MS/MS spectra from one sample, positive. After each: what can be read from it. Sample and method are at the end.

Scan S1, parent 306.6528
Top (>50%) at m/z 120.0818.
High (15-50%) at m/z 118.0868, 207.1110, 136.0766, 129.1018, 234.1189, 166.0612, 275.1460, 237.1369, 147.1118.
Formula: undetermined. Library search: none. Observed at 1.8 min.

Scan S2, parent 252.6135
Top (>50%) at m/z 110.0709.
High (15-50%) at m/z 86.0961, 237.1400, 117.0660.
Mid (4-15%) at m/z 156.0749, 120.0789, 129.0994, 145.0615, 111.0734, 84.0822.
Formula: undetermined. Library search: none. Observed at 1.7 min.

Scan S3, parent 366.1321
Top (>50%) at m/z 217.0807 [C8H13N2O5+ (C5H11NO2S lost)].
High (15-50%) at m/z 189.0868 [C7H13N2O4+ (C6H11NO3S lost)], 366.1330 [precursor], 150.0587 [C5H12NO2S+], 171.0780 [C10H9N3+•], 132.1001, 203.1397 [C9H19N2O3+ (C4H5NO4S lost)], 126.0557 [C6H8NO2+].
Mid (4-15%) at m/z 261.0930, 133.0327.
Tentative composition C13H24N3O7S+. Confidence 0.69. Observed at 1.2 min.
Chance of each structure for C13H23N3O7S [M+H]+: Ser-Glu-Met, CSCCC(NC(=O)C(CCC(=O)O)NC(=O)C(N)CO)C(=O)O: 10%; Thr-Asp-Met, CSCCC(NC(=O)C(CC(=O)O)NC(=O)C(N)C(C)O)C(=O)O: 6%; CSCCC(NC(=O)C(N)CCC(=O)NC(CO)C(=O)O)C(=O)O (in silico): 4%; something else: 80%

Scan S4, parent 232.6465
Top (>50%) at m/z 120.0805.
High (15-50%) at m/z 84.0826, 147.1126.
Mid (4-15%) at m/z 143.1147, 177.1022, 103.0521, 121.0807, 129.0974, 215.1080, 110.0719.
Formula: undetermined. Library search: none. Observed at 2.2 min.

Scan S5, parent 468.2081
Top (>50%) at m/z 468.2085 [precursor].
High (15-50%) at m/z 216.0968 [C8H14N3O4+], 120.0811 [C8H10N+], 234.1080 [C8H16N3O5+], 101.0712 [C4H9N2O+], 217.0843 [C11H11N3O2+•].
Mid (4-15%) at m/z 450.1998 [C20H28N5O7+ (H2O lost)], 304.1151, 345.1513 [C14H23N3O7+•], 363.1704.
Tentative composition C20H30N5O8+. Confidence 0.73. Observed at 1.6 min.

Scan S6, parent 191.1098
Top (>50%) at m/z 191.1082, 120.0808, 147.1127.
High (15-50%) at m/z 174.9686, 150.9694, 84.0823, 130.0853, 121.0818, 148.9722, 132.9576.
Formula: undetermined. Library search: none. Observed at 0.9 min.

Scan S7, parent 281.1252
Top (>50%) at m/z 136.0747 [C8H10NO+ (C7H8NNaO lost)].
Mid (4-15%) at m/z 110.0719, 120.0786 [C6H11NNa+ (C9H7NO2 lost)], 264.1227 [C15H17N2NaO+•], 235.1434, 137.0782, 142.0728, 117.0664, 86.0980, 84.0806 [C5H10N+ (C10H8NNaO2 lost)].
Tentative composition C15H18N2NaO2+. Another ion of the same compound would help confirm this. Confidence 0.74. Observed at 1.7 min.

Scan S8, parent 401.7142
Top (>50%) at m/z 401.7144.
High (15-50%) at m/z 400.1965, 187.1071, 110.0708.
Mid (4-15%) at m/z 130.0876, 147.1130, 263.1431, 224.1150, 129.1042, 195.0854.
Small ions: 110.0708 C5H8N3+. Formula: undetermined. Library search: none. Observed at 2.1 min.

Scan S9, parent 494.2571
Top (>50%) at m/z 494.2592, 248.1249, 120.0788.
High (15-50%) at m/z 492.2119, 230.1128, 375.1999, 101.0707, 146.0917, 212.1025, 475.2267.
Small ions: 146.0917 C5H12N3O2+, 101.0707 C4H9N2O+. Formula: undetermined. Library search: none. Observed at 2.0 min.

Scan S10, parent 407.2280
Top (>50%) at m/z 147.0763 [C5H11N2O3+], 407.2293 [precursor], 120.0810 [C8H10N+].
High (15-50%) at m/z 233.1637 [C14H21N2O+ (C6H10N2O4 lost)], 130.0496 [C5H8NO3+], 260.1591 [C11H22N3O4+ (C9H9NO lost)], 261.1601 [C15H21N2O2+ (C5H10N2O3 lost)], 86.0973.
Mid (4-15%) at m/z 84.0461, 405.7149.
[M+H]+ of C20H30N4O5; a weak lead is Phe-Leu-Gln, CC(C)CC(NC(=O)C(N)Cc1ccccc1)C(=O)NC(CCC(N)=O)C(=O)O or something close to it. Class: Polypeptides. Confidence 0.53. Observed at 2.2 min.
Chance of each structure for C20H30N4O5 [M+H]+: Phe-Leu-Gln, CC(C)CC(NC(=O)C(N)Cc1ccccc1)C(=O)NC(CCC(N)=O)C(=O)O: 41%; Phe-Ile-Gln, CCC(C)C(NC(=O)C(N)Cc1ccccc1)C(=O)NC(CCC(N)=O)C(=O)O: 8%; something else: 51%

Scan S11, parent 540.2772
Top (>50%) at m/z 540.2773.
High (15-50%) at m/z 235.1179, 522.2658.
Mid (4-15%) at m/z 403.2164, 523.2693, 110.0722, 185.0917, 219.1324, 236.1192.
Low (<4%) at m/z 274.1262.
Neutral losses: H2O to 522.2658. Formula: undetermined. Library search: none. Observed at 1.8 min.

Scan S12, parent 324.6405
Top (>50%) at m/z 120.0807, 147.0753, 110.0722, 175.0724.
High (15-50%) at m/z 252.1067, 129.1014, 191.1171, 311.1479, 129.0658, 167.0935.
Small ions: 120.0807 C8H10N+. Formula: undetermined. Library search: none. Observed at 1.7 min.

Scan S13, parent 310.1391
Top (>50%) at m/z 207.1116 [C11H15N2O2+ (C3H5NO3 lost)], 120.0802 [C8H10N+ (C6H10N2O5 lost)].
High (15-50%) at m/z 235.1080 [C12H15N2O3+ (C2H5NO2 lost)], 310.1396 [precursor], 162.0905 [C10H12NO+ (C4H8N2O4 lost)], 86.0976, 208.1154.
Mid (4-15%) at m/z 265.2612, 166.0885, 84.0443 [C4H6NO+].
Likely formula C14H19N3O5 ([M+H]+, ion C14H20N3O5+). Confidence 0.79. Observed at 1.8 min.
Chance of each structure for C14H19N3O5 [M+H]+: Ser-Phe-Gly, NC(CO)C(=O)NC(Cc1ccccc1)C(=O)NCC(=O)O: 33%; Phe-Ser-Gly, NC(Cc1ccccc1)C(=O)NC(CO)C(=O)NCC(=O)O: 13%; something else: 54%

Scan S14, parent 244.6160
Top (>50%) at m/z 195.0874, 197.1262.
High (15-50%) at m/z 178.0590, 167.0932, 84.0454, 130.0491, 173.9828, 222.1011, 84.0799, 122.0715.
Formula: undetermined. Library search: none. Observed at 1.5 min.

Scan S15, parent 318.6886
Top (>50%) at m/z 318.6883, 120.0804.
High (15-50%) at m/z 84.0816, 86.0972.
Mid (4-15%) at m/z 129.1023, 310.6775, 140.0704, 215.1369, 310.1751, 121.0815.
Small ions: 86.0972 C5H12N+. Formula: undetermined. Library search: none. Observed at 2.1 min.

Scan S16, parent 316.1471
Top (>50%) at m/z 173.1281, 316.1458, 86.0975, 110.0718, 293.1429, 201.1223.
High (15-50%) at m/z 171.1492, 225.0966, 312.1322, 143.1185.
Small ions: 143.1185 C7H15N2O+. Formula: undetermined. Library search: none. Observed at 2.2 min.

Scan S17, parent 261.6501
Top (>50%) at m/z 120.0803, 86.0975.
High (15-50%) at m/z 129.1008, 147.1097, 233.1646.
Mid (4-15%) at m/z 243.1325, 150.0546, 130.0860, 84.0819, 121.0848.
Formula: undetermined. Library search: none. Observed at 2.0 min.

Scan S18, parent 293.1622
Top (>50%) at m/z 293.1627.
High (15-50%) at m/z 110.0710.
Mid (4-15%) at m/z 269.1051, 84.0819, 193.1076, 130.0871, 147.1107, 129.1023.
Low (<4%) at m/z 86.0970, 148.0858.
Small ions: 129.1023 C6H13N2O+, 110.0710 C5H8N3+, 86.0970 C5H12N+. Formula: undetermined. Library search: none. Observed at 1.7 min.

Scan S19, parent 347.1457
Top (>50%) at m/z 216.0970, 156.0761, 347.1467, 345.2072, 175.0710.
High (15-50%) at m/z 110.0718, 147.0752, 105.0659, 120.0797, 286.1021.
Small ions: 156.0761 C6H10N3O2+, 120.0797 C8H10N+, 105.0659 C3H9N2O2+. Formula: undetermined. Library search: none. Observed at 1.8 min.

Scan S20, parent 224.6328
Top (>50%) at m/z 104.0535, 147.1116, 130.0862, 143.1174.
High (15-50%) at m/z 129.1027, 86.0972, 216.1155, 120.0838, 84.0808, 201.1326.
Formula: undetermined. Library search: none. Observed at 1.9 min.

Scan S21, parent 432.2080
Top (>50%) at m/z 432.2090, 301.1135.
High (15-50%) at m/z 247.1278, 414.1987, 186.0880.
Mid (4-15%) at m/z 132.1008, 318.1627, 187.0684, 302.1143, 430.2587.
Neutral losses: H2O to 414.1987. Ranked ion formulas (unconfirmed): C23H28F2N3O3+ (72% of fragment height). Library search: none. Observed at 2.0 min.

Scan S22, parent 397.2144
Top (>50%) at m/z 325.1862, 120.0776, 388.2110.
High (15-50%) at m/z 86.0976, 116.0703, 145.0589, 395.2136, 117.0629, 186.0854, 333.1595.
Small ions: 116.0703 C5H10NO2+. Formula: undetermined. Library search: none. Observed at 2.1 min.

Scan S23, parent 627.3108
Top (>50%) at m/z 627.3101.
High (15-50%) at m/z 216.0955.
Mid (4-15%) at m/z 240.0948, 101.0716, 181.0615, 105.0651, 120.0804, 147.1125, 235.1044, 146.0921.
Small ions: 147.1125 C6H15N2O2+, 146.0921 C5H12N3O2+, 120.0804 C8H10N+, 105.0651 C3H9N2O2+, 101.0716 C4H9N2O+. Formula: undetermined. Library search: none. Observed at 2.0 min.

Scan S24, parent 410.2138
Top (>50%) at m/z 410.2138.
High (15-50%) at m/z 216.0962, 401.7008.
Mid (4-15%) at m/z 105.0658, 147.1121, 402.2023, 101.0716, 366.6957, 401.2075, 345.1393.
Small ions: 147.1121 C6H15N2O2+, 105.0658 C3H9N2O2+, 101.0716 C4H9N2O+. Formula: undetermined. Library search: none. Observed at 1.7 min.

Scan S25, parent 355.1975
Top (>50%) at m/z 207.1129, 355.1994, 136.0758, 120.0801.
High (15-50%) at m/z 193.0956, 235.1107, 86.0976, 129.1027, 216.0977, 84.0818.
Small ions: 136.0758 C8H10NO+, 129.1027 C6H13N2O+, 120.0801 C8H10N+. Formula: undetermined. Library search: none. Observed at 2.2 min.

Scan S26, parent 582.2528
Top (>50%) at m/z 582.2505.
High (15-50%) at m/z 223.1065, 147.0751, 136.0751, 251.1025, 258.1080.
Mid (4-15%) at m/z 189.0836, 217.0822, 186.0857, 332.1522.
Formula: undetermined. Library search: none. Observed at 1.6 min.

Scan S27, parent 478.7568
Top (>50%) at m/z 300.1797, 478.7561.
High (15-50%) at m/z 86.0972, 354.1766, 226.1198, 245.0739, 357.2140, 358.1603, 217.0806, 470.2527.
Formula: undetermined. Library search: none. Observed at 2.1 min.

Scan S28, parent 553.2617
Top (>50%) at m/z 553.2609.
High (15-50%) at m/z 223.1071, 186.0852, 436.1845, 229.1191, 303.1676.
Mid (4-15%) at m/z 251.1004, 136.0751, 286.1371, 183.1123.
Formula: undetermined. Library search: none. Observed at 2.0 min.

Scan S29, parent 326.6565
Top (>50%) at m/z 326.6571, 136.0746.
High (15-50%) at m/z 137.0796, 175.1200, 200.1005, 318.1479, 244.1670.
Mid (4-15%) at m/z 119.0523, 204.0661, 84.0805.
Small ions: 84.0805 C5H10N+. Formula: undetermined. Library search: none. Observed at 1.6 min.

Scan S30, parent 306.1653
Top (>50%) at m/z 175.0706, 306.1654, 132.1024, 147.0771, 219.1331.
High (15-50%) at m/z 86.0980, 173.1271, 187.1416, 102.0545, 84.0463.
Small ions: 132.1024 C6H14NO2+, 102.0545 C4H8NO2+. Formula: undetermined. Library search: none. Observed at 1.6 min.

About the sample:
Source: Mus musculus
Instrument: maXis
Preparation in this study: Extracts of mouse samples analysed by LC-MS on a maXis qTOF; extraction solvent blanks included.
Genotype: wild type
Model: MUP-uPA
Dataset: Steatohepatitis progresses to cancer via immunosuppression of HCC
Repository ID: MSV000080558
